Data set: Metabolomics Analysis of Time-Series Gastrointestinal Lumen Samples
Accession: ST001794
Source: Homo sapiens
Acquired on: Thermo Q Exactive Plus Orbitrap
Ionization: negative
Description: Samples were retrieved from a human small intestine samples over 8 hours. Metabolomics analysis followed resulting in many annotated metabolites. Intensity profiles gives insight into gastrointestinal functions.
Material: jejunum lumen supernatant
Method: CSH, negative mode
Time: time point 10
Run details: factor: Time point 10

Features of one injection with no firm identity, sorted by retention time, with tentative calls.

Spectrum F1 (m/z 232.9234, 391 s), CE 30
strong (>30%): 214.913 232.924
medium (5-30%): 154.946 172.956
Likely inorganic or metal-containing ion. (p = 0.80)

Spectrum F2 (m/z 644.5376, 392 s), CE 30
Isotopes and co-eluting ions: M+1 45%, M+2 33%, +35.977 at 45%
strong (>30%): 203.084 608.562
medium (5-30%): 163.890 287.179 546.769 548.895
Likely inorganic or metal-containing ion. (p = 0.65)

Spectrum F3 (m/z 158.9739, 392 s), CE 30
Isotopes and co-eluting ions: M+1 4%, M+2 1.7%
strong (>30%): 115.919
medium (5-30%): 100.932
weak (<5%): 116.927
Likely inorganic or metal-containing ion. (p = 0.80)
